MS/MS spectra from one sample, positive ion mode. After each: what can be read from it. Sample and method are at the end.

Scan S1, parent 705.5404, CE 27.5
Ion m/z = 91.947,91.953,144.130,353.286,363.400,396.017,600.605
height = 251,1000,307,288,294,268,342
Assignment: Composition C41H78KO6+; not identified further. Another ion of the same compound would help confirm this. Some main peaks are unassigned, so the spectrum may be mixed. tR 17.7 min.

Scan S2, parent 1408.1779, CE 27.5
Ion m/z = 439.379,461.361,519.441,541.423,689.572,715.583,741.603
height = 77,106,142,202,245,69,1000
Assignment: Best ion formula, uncertain: C86H160NaO12+. Another ion of the same compound would help confirm this. Some main peaks are unassigned, so the spectrum may be mixed. tR 17.8 min.

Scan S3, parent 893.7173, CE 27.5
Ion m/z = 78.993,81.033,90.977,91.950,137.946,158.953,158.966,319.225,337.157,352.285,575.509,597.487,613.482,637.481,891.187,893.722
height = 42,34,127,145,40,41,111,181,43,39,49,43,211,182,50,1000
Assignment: Best ion formula, uncertain: C55H98NaO7+. tR 17.7 min.
Peaks: m/z 893.722 C55H98NaO7+ (precursor) | m/z 637.481 C39H66NaO5+ | m/z 575.509 C37H67O4+ | m/z 319.225 C18H32NaO3+ | m/z 158.953 C2NaO7+

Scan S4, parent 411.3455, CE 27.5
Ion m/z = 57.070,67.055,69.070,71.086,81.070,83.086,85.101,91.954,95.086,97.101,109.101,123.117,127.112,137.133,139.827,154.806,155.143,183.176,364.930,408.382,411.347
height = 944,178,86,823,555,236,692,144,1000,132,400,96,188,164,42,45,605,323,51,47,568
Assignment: Best ion formula, uncertain: C25H47O4+. tR 17.8 min.
Peaks: m/z 411.347 C25H47O4+ (precursor) | m/z 183.176 C12H23O+ | m/z 155.143 C10H19O+ | m/z 137.133 C10H17+ | m/z 127.112 C8H15O+ | m/z 123.117 C9H15+ | m/z 109.101 C8H13+ | m/z 97.101 C7H13+ | m/z 95.086 C7H11+ | m/z 85.101 C6H13+ | m/z 83.086 C6H11+ | m/z 81.070 C6H9+ | m/z 71.086 C5H11+ | m/z 69.070 C5H9+ | m/z 67.055 C5H7+ | m/z 57.070 C4H9+

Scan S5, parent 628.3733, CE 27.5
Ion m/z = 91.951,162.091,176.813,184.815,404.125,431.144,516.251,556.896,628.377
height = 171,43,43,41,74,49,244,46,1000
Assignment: [M+H]+ of C38H49N3O5: Bemotrizinol, CCCCC(CC)COc1ccc(-c2nc(-c3ccc(OC)cc3)nc(-c3ccc(OCC(CC)CCCC)cc3O)n2)c(O)c1, or an isomer much like it. Likely class: Phenol ethers. A better scan would help confirm this. tR 17.8 min.
Candidates for C38H49N3O5 [M+H]+, with the chance of each: Bemotrizinol, CCCCC(CC)COc1ccc(-c2nc(-c3ccc(OC)cc3)nc(-c3ccc(OCC(CC)CCCC)cc3O)n2)c(O)c1 30% | not listed 70%
Peaks: m/z 628.377 C38H50N3O5+ (precursor) | m/z 516.251 C30H34N3O5+ | m/z 404.125 C22H18N3O5+ | m/z 162.091 C10H12NO+

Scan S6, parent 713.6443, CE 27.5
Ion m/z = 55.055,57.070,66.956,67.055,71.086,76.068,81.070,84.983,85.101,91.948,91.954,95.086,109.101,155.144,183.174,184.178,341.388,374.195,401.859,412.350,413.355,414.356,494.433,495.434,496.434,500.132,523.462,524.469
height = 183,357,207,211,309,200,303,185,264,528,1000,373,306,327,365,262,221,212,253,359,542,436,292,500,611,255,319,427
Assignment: Low-mass fragments fit 109.101 C8H13+, 95.086 C7H11+, 85.101 C6H13+, 81.070 C6H9+, 71.086 C5H11+, 67.055 C5H7+, 57.070 C4H9+, 55.055 C4H7+. No confident formula. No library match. tR 17.7 min.

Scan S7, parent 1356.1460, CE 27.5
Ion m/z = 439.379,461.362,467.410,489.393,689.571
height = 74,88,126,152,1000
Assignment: Best ion formula, uncertain: C82H156NaO12+. Some main peaks are unassigned, so the spectrum may be mixed. tR 17.7 min.

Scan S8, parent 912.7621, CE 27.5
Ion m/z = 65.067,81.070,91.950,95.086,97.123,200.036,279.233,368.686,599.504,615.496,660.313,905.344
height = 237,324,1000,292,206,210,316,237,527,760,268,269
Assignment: Best ion formula, uncertain: C57H102NO7+. Likely class: Glycerolipids. A better scan would help confirm this. tR 17.6 min.
Peaks: m/z 615.496 C39H67O5+ | m/z 599.504 C39H67O4+ | m/z 279.233 C18H31O2+ | m/z 200.036 C11H6NO3+ | m/z 95.086 C7H11+ | m/z 81.070 C6H9+

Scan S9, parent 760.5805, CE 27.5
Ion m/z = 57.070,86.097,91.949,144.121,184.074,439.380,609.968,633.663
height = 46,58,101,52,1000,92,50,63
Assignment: Likely the lipid PC 34:1 (C42H82NO8P, [M+H]+). The spectrum may be mixed. tR 17.7 min.
Peaks: m/z 439.380 C27H51O4+ | m/z 184.074 C5H15NO4P+ | m/z 86.097 C5H12N+ | m/z 57.070 C4H9+

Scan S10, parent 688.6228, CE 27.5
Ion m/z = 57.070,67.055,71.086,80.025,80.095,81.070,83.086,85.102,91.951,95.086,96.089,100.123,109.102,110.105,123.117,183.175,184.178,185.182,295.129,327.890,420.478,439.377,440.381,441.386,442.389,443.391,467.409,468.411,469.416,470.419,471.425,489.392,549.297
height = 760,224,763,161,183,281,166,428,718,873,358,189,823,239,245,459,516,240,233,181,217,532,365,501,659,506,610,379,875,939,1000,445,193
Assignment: Candidate ion formulas, none certain: C44H82NO4+ (score 0.68, explains 78%). Assuming C44H82NO4+: fragments: 489.392 C31H53O4+, 471.425 C32H55O2+, 470.419 C28H56NO4+, 467.409 C29H55O4+, 443.391 C30H51O2+, 442.389 C26H52NO4+, 439.377 C27H51O4+, 183.175 C12H23O+, 123.117 C9H15+, 109.102 C8H13+, 95.086 C7H11+, 85.102 C6H13+, 83.086 C6H11+, 81.070 C6H9+, 71.086 C5H11+, 67.055 C5H7+, 57.070 C4H9+. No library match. tR 17.6 min.

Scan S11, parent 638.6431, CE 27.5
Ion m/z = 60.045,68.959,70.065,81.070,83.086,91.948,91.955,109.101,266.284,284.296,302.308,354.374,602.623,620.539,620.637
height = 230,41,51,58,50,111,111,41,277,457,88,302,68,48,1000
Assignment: Likely the lipid Cer 41:0;O2 (C41H83NO3, [M+H]+). tR 17.8 min.
Peaks: m/z 620.637 C41H82NO2+ | m/z 602.623 C41H80NO+ | m/z 354.374 C23H48NO+ | m/z 302.308 C18H40NO2+ | m/z 284.296 C18H38NO+ | m/z 266.284 C18H36N+ | m/z 109.101 C8H13+ | m/z 83.086 C6H11+ | m/z 81.070 C6H9+ | m/z 70.065 C4H8N+ | m/z 60.045 C2H6NO+

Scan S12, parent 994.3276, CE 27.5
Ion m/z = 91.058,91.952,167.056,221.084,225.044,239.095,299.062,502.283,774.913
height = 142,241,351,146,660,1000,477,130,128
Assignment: Likely siloxane background ion. tR 17.8 min.

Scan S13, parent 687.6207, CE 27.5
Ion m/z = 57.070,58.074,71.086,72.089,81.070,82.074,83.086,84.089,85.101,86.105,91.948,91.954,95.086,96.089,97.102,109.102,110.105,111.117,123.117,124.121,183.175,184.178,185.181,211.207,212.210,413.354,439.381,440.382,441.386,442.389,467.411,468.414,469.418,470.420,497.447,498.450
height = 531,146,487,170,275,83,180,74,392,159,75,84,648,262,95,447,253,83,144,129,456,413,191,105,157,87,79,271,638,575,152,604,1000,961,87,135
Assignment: Low-mass fragments fit 123.117 C9H15+, 111.117 C8H15+, 109.102 C8H13+, 97.102 C7H13+, 95.086 C7H11+, 85.101 C6H13+, 83.086 C6H11+, 81.070 C6H9+, 71.086 C5H11+, 57.070 C4H9+. No confident formula. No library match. tR 17.7 min.

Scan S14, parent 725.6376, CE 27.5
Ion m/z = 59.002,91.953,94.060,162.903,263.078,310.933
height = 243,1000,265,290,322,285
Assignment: Best ion formula, uncertain: C43H85N2O6+. Another ion of the same compound would help confirm this. Some main peaks are unassigned, so the spectrum may be mixed. tR 17.7 min.

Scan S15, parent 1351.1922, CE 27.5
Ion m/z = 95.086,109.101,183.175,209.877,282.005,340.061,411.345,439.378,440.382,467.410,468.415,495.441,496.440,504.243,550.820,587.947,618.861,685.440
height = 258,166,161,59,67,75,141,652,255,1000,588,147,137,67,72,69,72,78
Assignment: Best ion formula, uncertain: C82H160NO12+. tR 17.7 min.
Peaks: m/z 496.440 C30H58NO4+ | m/z 495.441 C31H59O4+ | m/z 467.410 C29H55O4+ | m/z 439.378 C27H51O4+ | m/z 411.345 C25H47O4+ | m/z 183.175 C12H23O+ | m/z 109.101 C8H13+ | m/z 95.086 C7H11+

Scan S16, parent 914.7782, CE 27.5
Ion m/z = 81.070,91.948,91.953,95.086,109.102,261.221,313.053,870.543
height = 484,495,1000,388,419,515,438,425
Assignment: Best ion formula, uncertain: C57H104NO7+. Another ion of the same compound would help confirm this. tR 17.6 min.

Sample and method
Acquired on: Thermo Q Exactive Orbitrap
Study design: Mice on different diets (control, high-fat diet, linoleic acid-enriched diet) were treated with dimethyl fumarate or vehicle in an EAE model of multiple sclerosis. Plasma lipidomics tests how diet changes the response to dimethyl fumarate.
Run type: pooled QC
This injection: chromatography: Reversed phase; Thermo Acclaim C30 (150 x 2.1mm,3um); material: Blood (plasma)
Project: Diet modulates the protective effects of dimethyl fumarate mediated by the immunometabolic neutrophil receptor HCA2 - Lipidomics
